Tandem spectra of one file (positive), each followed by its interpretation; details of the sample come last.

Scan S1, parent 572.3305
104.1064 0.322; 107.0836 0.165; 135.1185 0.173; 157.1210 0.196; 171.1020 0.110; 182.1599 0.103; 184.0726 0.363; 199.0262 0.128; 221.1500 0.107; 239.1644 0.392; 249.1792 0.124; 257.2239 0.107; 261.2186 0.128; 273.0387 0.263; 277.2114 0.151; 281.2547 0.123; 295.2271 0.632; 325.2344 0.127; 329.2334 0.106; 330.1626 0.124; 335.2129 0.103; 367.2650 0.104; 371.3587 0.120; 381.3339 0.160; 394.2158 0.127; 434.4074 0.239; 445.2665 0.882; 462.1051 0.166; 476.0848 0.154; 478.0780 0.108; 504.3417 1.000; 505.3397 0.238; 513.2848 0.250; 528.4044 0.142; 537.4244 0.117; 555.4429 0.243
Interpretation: Fragments with one fitting formula: 171.1020 C9H15O3+, 104.1064 C5H14NO+. It comes off at 11.7 min.

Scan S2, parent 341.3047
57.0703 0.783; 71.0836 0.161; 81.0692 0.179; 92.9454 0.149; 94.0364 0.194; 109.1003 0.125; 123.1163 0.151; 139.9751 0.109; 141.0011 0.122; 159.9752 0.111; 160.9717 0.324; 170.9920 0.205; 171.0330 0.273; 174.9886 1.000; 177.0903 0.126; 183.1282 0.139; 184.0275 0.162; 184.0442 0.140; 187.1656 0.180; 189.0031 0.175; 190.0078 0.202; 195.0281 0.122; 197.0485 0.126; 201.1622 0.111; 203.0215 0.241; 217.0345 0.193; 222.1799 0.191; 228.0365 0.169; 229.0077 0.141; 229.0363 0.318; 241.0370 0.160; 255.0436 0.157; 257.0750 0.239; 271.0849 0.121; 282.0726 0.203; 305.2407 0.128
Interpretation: Tentative composition C21H41O3+. Some main peaks are unassigned, so the spectrum may be mixed. It comes off at 11.7 min.

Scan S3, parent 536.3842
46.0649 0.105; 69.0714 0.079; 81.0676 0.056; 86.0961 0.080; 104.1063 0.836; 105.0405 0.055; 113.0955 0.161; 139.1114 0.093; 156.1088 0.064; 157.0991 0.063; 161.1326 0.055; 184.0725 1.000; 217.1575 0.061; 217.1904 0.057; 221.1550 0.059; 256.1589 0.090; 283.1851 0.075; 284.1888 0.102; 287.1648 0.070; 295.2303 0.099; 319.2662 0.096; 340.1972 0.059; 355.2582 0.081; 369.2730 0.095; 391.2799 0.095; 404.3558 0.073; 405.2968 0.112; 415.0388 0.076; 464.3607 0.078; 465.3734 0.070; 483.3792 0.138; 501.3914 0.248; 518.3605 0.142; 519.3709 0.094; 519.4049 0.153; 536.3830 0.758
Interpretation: Fragments with one fitting formula: 161.1326 C12H17+, 104.1063 C5H14NO+, 86.0961 C5H12N+, 46.0649 C2H8N+. It comes off at 11.7 min.

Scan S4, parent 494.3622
46.0650 0.085 [C2H8N+]; 57.0697 0.025 [C4H9+]; 67.0543 0.038 [C5H7+]; 70.0728 0.031; 81.0694 0.023 [C6H9+]; 86.0963 0.156 [C5H12N+]; 88.9786 0.030; 104.1072 0.358 [C5H14NO+]; 123.1174 0.040 [C9H15+]; 124.9979 0.082; 125.1325 0.032 [C9H17+]; 136.1194 0.023; 153.1627 0.032 [C11H21+]; 157.0851 0.025 [C8H13O3+]; 165.1626 0.038 [C12H21+]; 166.0617 0.033 [C5H13NO3P+]; 176.1479 0.027; 181.0226 0.029; 184.0730 0.122 [C5H15NO4P+]; 217.0311 0.024; 236.1700 0.025; 240.0975 0.053 [C8H19NO5P+]; 273.2529 0.028; 274.1054 0.029; 276.2343 0.027; 299.2374 0.024; 378.3386 0.031 [C24H44NO2+]; 379.2790 0.045; 413.3427 0.035; 430.3841 0.027; 432.2826 0.024; 440.3615 0.070; 441.3656 0.040; 458.3661 0.032; 476.3788 0.033; 494.3601 1.000 [precursor]
Interpretation: A weak lead: LPC O-17:1, C25H52NO6P, [M+H]+. It comes off at 11.7 min.

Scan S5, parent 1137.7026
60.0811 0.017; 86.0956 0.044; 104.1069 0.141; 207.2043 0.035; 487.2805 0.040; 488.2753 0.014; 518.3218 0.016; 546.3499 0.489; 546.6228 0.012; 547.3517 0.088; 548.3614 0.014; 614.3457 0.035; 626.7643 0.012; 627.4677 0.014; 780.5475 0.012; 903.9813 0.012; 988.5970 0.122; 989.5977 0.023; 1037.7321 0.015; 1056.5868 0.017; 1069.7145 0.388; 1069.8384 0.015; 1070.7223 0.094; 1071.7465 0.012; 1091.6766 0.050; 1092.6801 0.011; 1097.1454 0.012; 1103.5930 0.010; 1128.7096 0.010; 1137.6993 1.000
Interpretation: Fragments with one fitting formula: 104.1069 C5H14NO+, 86.0956 C5H12N+. It comes off at 11.8 min.

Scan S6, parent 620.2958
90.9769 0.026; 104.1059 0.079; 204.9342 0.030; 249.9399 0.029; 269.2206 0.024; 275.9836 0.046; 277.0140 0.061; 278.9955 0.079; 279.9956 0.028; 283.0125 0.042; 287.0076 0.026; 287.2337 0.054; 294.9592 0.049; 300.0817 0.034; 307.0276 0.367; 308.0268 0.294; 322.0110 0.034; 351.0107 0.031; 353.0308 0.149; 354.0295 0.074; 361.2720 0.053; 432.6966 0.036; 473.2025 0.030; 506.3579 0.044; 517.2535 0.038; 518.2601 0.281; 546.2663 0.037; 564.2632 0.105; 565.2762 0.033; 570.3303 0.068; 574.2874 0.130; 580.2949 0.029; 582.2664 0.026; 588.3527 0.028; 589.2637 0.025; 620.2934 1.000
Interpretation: Losses from the precursor: CH2O2 to 574.2874. Fragments with one fitting formula: 104.1059 C5H14NO+. It comes off at 11.8 min.

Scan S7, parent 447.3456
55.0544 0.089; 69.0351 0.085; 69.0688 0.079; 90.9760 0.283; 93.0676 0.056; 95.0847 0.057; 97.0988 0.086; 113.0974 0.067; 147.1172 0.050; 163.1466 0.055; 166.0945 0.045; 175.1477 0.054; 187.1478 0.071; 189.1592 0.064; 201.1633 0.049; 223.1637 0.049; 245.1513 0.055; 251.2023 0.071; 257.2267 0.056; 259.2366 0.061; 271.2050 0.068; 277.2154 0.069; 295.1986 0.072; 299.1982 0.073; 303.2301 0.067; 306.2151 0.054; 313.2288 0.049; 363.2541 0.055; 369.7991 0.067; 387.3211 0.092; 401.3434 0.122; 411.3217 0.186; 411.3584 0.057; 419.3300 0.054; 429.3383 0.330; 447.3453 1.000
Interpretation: Tentative composition C28H47O4+. It comes off at 11.9 min.

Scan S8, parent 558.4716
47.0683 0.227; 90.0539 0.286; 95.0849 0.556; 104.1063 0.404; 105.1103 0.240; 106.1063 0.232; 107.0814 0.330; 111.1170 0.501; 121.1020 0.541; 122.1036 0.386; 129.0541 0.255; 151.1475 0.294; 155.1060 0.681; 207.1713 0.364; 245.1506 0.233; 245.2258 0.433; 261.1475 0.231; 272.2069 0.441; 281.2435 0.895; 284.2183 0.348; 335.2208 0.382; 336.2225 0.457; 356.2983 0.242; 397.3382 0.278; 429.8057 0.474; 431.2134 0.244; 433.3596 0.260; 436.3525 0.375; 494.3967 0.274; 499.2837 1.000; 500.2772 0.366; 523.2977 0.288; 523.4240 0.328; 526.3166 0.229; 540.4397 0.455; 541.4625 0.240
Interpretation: Fragments with one fitting formula: 151.1475 C11H19+, 121.1020 C9H13+, 111.1170 C8H15+, 104.1063 C5H14NO+, 95.0849 C7H11+, 90.0539 C3H8NO2+. It comes off at 11.9 min.

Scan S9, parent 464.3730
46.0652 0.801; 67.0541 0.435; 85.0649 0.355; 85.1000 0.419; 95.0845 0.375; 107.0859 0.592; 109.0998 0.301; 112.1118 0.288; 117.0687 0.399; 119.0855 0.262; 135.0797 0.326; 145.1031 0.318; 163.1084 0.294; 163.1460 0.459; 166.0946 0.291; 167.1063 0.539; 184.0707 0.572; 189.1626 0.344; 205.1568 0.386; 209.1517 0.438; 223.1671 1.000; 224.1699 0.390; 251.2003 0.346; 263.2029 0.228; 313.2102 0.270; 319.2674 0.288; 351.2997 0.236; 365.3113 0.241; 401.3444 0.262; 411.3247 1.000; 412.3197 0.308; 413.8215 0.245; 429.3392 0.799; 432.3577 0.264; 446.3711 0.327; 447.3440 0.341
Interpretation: Losses from the precursor: NH3 to 447.3440. Fragments with one fitting formula: 119.0855 C9H11+, 112.1118 C7H14N+, 107.0859 C8H11+, 85.1000 C6H13+, 67.0541 C5H7+, 46.0652 C2H8N+. It comes off at 11.9 min.

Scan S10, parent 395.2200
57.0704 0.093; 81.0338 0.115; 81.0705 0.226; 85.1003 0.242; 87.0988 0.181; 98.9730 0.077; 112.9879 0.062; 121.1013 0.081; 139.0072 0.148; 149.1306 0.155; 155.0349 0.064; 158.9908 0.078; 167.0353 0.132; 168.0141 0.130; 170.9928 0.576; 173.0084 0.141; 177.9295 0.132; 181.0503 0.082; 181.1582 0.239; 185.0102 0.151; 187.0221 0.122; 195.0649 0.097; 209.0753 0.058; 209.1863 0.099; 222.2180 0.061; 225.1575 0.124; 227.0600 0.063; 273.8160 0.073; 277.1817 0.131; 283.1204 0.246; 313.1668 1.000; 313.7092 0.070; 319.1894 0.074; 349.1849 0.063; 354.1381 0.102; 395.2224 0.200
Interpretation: Fragments with one fitting formula: 121.1013 C9H13+, 85.1003 C6H13+, 81.0705 C6H9+, 57.0704 C4H9+. It comes off at 11.9 min.

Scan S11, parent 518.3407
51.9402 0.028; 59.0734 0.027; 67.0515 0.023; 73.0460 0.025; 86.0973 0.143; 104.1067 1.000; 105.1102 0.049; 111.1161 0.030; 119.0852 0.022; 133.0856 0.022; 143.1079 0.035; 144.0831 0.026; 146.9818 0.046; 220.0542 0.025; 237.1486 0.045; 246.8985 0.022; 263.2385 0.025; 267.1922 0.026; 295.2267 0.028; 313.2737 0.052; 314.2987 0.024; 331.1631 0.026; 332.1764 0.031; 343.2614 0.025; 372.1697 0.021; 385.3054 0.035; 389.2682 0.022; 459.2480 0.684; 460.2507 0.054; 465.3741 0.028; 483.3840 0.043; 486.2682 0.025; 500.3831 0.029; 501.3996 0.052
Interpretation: Fragments with one fitting formula: 104.1067 C5H14NO+, 86.0973 C5H12N+. It comes off at 11.9 min.

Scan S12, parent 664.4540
62.9818 0.035; 74.0959 0.035; 86.0936 0.061; 104.1065 0.029; 120.0788 0.042; 166.0575 0.032; 184.0734 1.000 [C5H15NO4P+]; 252.2663 0.036; 264.2679 0.027; 278.2860 0.189; 283.2816 0.031; 313.2445 0.028; 352.2874 0.028; 366.2298 0.023; 439.2076 0.021; 453.3340 0.031; 485.1993 0.058; 524.3608 0.032; 531.2640 0.021; 552.3295 0.030; 588.8479 0.023; 608.3818 0.021; 628.6392 0.039; 646.4360 0.027; 646.4825 0.037; 646.6462 0.115; 664.4557 0.727 [precursor]
Interpretation: Tentative composition C34H67NO9P+. It comes off at 11.9 min.
Candidates, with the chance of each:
COCCCCCCCCCCCC(=O)OCC(COP(=O)([O-])OCC[N+](C)(C)C)OC(=O)CCCCCCCCCCCOC as [M+H-H2O]+: 0.05
CCCCCCCCCCCCCCCC(=O)OCCC(COP(=O)(O)OCC[N+](C)(C)C)OC(=O)CCCCCCCC=O as [M]+: 0.05
something else: 0.90

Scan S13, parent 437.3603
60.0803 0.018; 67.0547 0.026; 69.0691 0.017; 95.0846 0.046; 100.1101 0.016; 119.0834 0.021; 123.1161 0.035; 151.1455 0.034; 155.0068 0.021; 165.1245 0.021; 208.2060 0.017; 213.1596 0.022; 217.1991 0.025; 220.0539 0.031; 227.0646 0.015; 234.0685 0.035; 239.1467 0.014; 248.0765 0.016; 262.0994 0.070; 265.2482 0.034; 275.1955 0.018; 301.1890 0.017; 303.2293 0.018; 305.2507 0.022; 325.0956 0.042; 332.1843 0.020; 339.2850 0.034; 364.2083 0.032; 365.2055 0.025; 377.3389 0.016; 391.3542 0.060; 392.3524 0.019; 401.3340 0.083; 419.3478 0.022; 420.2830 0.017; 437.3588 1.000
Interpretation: Losses from the precursor: H2O to 419.3478, CH2O2 to 391.3542, C2H4O2 to 377.3389. Fragments with one fitting formula: 69.0691 C5H9+, 67.0547 C5H7+, 60.0803 C3H10N+. It comes off at 11.9 min.

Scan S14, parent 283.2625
43.0539 0.728 [C3H7+]; 45.0315 0.244; 55.0530 0.103 [C4H7+]; 57.0698 1.000 [C4H9+]; 64.9747 0.054; 69.0701 0.828 [C5H9+]; 70.0736 0.116; 71.0859 0.191 [C5H11+]; 79.0551 0.440 [C6H7+]; 81.0695 0.288 [C6H9+]; 82.0739 0.148; 83.0847 0.327 [C6H11+]; 85.0998 0.614; 89.0560 0.097; 95.0859 0.264 [C7H11+]; 97.0645 0.194 [C6H9O+]; 97.0993 0.688; 99.0925 0.346; 107.0839 0.221; 109.1019 0.310 [C8H13+]; 111.0794 0.112 [C7H11O+]; 111.1156 0.521 [C8H15+]; 113.0954 0.199 [C7H13O+]; 121.0484 0.139; 121.0990 0.367; 125.1221 0.174; 135.1060 0.154; 138.0667 0.107; 142.9646 0.054; 153.1266 0.174 [C10H17O+]; 171.1769 0.164; 177.0836 0.076; 181.1568 0.080; 191.1804 0.061; 241.1000 0.085; 266.1125 0.077
Interpretation: A weak lead: FA 18:1, C18H34O2, [M+H]+. It comes off at 12.0 min.

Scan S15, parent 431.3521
55.0545 0.087 [C4H7+]; 57.0696 0.200 [C4H9+]; 69.0710 0.174 [C5H9+]; 71.0858 0.172 [C5H11+]; 90.9768 0.139; 95.0855 0.362 [C7H11+]; 97.0629 0.105; 109.1018 0.175 [C8H13+]; 119.0858 0.272 [C9H11+]; 131.0841 0.096; 138.0562 0.136; 151.0755 0.159 [C9H11O2+]; 161.0619 0.145; 166.0490 0.511; 167.0697 1.000 [C9H11O3+]; 175.1466 0.101 [C13H19+]; 179.0692 0.278 [C10H11O3+]; 184.1828 0.126; 187.1466 0.126 [C14H19+]; 195.8916 0.090; 203.1031 0.091; 207.1004 0.178 [C12H15O3+]; 207.1694 0.120; 215.1833 0.117; 226.9491 0.091; 275.1989 0.105 [C18H27O2+]; 310.8022 0.109; 312.2743 0.104; 339.8032 0.091; 367.8016 0.122; 385.3405 0.096; 395.3349 0.098; 403.3554 0.219 [C27H47O2+]; 413.3379 0.509 [C28H45O2+]; 414.3407 0.088; 431.3505 0.580 [precursor]
Interpretation: Ion C28H47O3+, likely [M+H]+ of C28H46O3; structure open. It comes off at 12.0 min.
Candidates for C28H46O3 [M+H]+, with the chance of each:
CC(=CCC1=C(O)C(C)=C(C)C(=O)C1=O)CCCC(C)CCCC(C)CCCC(C)C: 0.19
Cc1c(O)cc2c(c1C=O)OC(C)(CCCC(C)CCCC(C)CCCC(C)C)CC2: 0.11
Cc1c(O)cc2c(c1C)OC(C)(CCCC(C)CCCC(C)CCCC(C)C)CC2=O: 0.10
CC1=C(C)C2=C(CCC(C)(CCCC(C)CCCC(C)CCCC(C)C)O2)C(=O)C1=O: 0.06
Cc1cc(O)c(C=O)c2c1OC(C)(CCCC(C)CCCC(C)CCCC(C)C)CC2: 0.05
something else: 0.49

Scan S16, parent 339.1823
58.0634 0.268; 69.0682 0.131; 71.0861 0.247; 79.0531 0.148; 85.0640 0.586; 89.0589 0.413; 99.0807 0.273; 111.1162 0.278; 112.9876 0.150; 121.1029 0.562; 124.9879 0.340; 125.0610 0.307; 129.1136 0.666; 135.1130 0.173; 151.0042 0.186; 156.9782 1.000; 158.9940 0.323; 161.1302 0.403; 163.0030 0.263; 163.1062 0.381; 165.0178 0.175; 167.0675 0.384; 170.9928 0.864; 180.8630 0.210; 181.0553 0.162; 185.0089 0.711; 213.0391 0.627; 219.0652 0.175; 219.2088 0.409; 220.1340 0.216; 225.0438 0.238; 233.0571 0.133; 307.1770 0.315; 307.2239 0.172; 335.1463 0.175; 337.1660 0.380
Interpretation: Fragments with one fitting formula: 111.1162 C8H15+, 89.0589 C4H9O2+, 71.0861 C5H11+. It comes off at 12.0 min.

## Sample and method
Sample origin: Homo sapiens
Acquired on: 6545 Q-TOF LC/MS
Sample metadata: dose: 5 uL injection; method: reversed-phase LC
Title: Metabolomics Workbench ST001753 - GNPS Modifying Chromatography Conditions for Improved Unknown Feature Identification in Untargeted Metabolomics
